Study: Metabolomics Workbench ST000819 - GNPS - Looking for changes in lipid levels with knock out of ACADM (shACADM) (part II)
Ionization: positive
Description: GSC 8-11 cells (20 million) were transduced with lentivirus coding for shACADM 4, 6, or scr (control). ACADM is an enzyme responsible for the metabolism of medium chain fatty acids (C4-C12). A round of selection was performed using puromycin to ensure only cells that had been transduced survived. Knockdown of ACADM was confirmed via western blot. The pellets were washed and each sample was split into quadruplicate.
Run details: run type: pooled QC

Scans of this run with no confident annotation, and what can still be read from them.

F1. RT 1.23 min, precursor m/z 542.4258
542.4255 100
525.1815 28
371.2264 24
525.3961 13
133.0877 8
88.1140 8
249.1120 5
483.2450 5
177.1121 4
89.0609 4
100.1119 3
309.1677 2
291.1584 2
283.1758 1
Ion formula C27H60NO9+; adduct and structure open.

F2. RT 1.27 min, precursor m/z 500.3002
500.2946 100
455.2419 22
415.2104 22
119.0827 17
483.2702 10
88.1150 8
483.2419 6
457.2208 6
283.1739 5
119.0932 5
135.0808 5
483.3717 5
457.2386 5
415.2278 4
Mass differences fit C2H7N to 455.2419. Small ions: 135.0808 C9H11O+. No confident formula. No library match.

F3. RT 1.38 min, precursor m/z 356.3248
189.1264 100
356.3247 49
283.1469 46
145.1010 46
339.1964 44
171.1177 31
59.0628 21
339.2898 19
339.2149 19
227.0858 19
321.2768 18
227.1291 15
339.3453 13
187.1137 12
Small ions: 145.1010 C11H13+. No confident formula. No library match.

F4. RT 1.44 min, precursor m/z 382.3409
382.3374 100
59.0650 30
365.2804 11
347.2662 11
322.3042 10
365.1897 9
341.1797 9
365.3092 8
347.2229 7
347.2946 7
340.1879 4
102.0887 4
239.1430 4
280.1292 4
No confident formula. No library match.

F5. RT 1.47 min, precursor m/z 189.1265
189.1279 100 C13H17O+ precursor
133.0645 79 C9H9O+ (C4H8 lost)
105.0700 17 C8H9+ (C5H8O lost)
137.0587 7
103.0562 5
143.1127 5
79.0543 5 C6H7+
145.1002 5 C11H13+ (C2H4O lost)
88.1140 5
154.0955 4
77.0380 3 C6H5+
Tentative composition C13H17O+. The call may need more than this one scan.

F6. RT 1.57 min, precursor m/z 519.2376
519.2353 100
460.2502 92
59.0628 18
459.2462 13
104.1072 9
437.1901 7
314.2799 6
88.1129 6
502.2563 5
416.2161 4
Small ions: 104.1072 C5H14NO+, 88.1129 C5H14N+. No confident formula. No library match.

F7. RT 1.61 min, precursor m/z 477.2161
435.1695 100 C19H33O7P2+ (C3H6 lost)
477.2163 61 C22H39O7P2+ precursor
229.0013 56 C5H11O6P2+
183.0407 24
379.1064 16 C15H25O7P2+ (C7H14 lost)
165.0294 13
117.0101 5
Tentative composition C22H39O7P2+.

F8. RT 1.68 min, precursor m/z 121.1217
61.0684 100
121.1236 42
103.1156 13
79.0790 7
Tentative composition C6H17O2+. Some main peaks are unassigned, so the spectrum may be mixed.

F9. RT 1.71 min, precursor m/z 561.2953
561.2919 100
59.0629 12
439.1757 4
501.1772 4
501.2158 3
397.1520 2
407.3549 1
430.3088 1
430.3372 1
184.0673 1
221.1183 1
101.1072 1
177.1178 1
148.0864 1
Small ions: 148.0864 C8H10N3+, 101.1072 C5H13N2+. No confident formula. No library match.

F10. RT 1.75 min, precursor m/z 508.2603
435.1667 100 C19H33O7P2+ (C4H11N lost)
491.2303 66 C23H41O7P2+ (NH3 lost)
229.0011 54
367.2834 37 C22H39O4+
183.0397 12
379.1019 11
508.2630 7 C23H44NO7P2+ precursor
165.0299 5
Tentative composition C23H44NO7P2+.

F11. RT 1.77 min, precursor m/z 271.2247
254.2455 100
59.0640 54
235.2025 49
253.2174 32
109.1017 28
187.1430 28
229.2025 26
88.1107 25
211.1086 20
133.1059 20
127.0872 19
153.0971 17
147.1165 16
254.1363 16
Mass differences fit 2 H2O to 235.2025. No confident formula. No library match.

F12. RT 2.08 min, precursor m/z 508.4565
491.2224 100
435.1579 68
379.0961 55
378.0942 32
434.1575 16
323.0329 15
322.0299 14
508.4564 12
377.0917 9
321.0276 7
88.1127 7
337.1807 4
Tentative composition C28H62NO6+. The call may need more than this one scan. Some main peaks are unassigned, so the spectrum may be mixed.

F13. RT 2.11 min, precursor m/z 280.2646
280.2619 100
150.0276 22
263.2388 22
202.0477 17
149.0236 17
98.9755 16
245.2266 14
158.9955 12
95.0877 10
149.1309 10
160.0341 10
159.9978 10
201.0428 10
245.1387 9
Tentative composition C18H34NO+.

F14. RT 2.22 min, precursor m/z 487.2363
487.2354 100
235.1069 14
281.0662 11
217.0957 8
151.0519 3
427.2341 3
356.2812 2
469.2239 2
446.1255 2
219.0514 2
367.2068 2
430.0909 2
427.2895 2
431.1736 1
Mass differences fit H2O to 469.2239, C4H8 to 431.1736. No confident formula. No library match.

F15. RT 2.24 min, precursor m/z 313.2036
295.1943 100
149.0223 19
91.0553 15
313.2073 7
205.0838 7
Mass differences fit H2O to 295.1943. Ranked ion formulas (unconfirmed): C16H30N2O2P+, score 0.46. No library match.

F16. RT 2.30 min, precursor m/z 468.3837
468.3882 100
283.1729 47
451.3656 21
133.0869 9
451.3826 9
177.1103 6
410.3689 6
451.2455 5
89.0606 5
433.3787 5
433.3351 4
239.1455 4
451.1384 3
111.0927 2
Small ions: 133.0869 C6H13O3+, 111.0927 C6H11N2+, 89.0606 C4H9O2+. No confident formula. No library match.

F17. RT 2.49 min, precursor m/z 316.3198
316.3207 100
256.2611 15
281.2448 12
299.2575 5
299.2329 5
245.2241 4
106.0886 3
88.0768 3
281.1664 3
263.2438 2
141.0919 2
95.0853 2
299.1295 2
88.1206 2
Small ions: 95.0853 C7H11+. No confident formula. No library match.

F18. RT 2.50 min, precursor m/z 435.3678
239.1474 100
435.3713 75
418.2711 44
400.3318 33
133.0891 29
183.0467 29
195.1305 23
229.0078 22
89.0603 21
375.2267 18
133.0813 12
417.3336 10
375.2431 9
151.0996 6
Mass differences fit H2O + NH3 to 400.3318. Small ions: 89.0603 C4H9O2+. No confident formula. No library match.

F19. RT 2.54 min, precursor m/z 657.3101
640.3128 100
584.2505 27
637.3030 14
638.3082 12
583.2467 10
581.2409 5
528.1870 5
Mass differences fit HF to 637.3030. No confident formula. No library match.

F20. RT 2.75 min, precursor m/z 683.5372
353.2654 100 C19H38NaO4+
683.5400 20 C38H76NaO8+ precursor
638.3053 8
Tentative composition C38H76NaO8+.

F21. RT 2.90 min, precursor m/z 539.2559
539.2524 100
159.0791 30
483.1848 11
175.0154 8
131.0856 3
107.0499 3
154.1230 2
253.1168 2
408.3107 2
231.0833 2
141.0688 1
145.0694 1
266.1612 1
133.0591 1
Small ions: 154.1230 C9H16NO+, 131.0856 C10H11+, 107.0499 C7H7O+. No confident formula. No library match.

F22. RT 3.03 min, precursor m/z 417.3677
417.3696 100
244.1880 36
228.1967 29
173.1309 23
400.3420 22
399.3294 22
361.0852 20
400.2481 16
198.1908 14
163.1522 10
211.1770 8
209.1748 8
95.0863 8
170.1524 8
Mass differences fit NH3 to 400.3420. Small ions: 95.0863 C7H11+. No confident formula. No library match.

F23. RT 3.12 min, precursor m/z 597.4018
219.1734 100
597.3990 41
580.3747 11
Mass differences fit NH3 to 580.3747. Ranked ion formulas (unconfirmed): C34H53N4O5+, score 0.23. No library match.

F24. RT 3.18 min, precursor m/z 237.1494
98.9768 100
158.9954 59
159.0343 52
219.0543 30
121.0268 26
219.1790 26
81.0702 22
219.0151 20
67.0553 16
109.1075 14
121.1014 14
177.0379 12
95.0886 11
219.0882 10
Small ions: 121.1014 C9H13+, 81.0702 C6H9+, 67.0553 C5H7+. No confident formula. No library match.

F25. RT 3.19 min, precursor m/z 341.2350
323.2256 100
Likely calcium adduct ion: CaC18H37O3+.

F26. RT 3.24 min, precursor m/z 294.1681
294.1657 100 C14H25NNaO4+ precursor
161.0957 70 C11H13O+
248.1567 46
277.1822 33
203.1036 32 C11H16NaO2+ (C3H9NO2 lost)
266.1716 30 C13H25NNaO3+ (CO lost)
221.1156 29 C11H18NaO3+ (C3H7NO lost)
277.2100 17
259.1176 9
234.0268 6
157.0550 6
151.0987 6
259.1562 5
277.2426 5
Tentative composition C14H25NNaO4+. Another ion of the same compound would help confirm this.

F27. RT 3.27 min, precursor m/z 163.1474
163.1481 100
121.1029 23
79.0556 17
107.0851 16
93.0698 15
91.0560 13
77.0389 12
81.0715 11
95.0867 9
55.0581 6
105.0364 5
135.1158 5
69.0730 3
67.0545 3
Ion formula C12H19+; adduct and structure open. May be an in-source fragment.

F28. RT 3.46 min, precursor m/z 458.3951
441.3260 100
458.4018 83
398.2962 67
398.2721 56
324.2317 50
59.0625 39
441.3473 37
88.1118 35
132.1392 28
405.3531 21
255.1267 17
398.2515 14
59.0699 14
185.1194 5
Small ions: 132.1392 C7H18NO+, 88.1118 C5H14N+. No confident formula. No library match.

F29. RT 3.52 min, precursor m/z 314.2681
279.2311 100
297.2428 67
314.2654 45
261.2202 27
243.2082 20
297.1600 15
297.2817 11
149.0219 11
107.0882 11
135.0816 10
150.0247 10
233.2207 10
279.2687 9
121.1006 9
Mass differences fit NH3 to 297.2428, H2O + NH3 to 279.2311. Ranked ion formulas (unconfirmed): C18H36NO3+, score 0.85. Under C18H36NO3+: assigned ions: 297.2428 C18H33O3+, 279.2311 C18H31O2+, 261.2202 C18H29O+, 121.1006 C9H13+. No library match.
